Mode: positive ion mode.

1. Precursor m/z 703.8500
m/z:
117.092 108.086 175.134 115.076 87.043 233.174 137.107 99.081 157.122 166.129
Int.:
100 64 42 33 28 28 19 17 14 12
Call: Small ions: 117.092 C6H13O2+, 115.076 C6H11O2+, 99.081 C6H11O+. No formula scored well. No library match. tR 9.7 min.

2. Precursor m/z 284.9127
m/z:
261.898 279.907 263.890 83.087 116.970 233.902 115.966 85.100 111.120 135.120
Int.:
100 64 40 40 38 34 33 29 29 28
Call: Reads as inorganic or metal-containing ion. This scan alone may not settle the call. tR 9.8 min.

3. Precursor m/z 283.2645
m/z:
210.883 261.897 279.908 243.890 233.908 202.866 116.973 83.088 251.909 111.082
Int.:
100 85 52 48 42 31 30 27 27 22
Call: Best ion formula, uncertain: C18H35O2+. Much of the strong signal is not assigned to this ion. tR 9.8 min.

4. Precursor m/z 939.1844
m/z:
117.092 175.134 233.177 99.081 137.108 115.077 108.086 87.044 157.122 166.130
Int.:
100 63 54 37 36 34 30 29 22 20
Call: Small ions: 137.108 C8H13N2+, 117.092 C6H13O2+, 99.081 C6H11O+, 87.044 C4H7O2+. No formula scored well. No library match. tR 9.8 min.

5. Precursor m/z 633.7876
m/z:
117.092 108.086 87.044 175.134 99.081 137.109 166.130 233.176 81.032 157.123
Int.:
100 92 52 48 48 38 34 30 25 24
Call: Small ions: 117.092 C6H13O2+, 99.081 C6H11O+, 87.044 C4H7O2+. No formula scored well. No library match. tR 9.8 min.

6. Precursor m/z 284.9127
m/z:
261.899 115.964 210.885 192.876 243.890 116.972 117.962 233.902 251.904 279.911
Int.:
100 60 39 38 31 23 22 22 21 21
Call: Reads as inorganic or metal-containing ion. tR 9.8 min.

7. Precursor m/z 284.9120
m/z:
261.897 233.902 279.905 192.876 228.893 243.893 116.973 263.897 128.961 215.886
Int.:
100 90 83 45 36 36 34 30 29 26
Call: Reads as inorganic or metal-containing ion. tR 9.9 min.

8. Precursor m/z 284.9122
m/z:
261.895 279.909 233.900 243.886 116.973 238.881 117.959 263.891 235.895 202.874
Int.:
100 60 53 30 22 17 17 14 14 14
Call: Reads as inorganic or metal-containing ion. tR 9.9 min.

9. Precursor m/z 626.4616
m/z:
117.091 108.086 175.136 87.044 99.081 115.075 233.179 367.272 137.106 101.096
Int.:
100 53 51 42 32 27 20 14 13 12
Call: Small ions: 87.044 C4H7O2+. No formula scored well. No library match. tR 9.9 min.

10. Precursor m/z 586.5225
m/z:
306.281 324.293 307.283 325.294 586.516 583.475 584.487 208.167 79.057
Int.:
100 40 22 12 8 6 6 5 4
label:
[C20H36NO+] - - - [C38H68NO3+ (precursor)] - - - -
Call: Best ion formula, uncertain: C38H68NO3+. This scan alone may not settle the call. tR 9.9 min.

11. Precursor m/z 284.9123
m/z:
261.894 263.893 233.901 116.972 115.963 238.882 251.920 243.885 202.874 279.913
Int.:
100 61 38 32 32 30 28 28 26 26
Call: Reads as inorganic or metal-containing ion. tR 9.9 min.

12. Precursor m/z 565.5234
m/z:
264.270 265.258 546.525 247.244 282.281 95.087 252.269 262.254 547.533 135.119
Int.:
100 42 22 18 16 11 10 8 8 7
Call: The ion is C36H69O4+. This scan alone may not settle the call. Much of the strong signal is not assigned to this ion. tR 9.9 min.

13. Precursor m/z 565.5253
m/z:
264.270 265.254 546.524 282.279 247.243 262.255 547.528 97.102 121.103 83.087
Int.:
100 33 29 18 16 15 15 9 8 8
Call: Small ions: 97.102 C7H13+, 83.087 C6H11+. No formula scored well. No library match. tR 9.9 min.

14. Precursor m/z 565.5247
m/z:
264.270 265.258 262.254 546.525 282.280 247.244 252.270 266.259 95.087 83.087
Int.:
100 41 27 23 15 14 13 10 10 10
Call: The ion is C36H69O4+. This scan alone may not settle the call. Much of the strong signal is not assigned to this ion. tR 9.9 min.

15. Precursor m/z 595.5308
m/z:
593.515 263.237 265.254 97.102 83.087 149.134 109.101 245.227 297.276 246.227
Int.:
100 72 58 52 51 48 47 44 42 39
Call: Best ion formula, uncertain: C37H71O5+. tR 9.9 min.

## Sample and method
Organism: Homo sapiens
Acquired on: maXis
Preparation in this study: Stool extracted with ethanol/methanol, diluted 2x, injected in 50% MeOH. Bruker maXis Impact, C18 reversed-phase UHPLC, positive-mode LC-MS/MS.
Material: stool
Treatment: antibiotic use within <6 months
Extract: 90% EtOH
Clinical group: vaginal birth
Dataset: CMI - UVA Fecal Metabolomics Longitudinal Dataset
Tags: CMI, GNPS, Fecal, Metabolomics
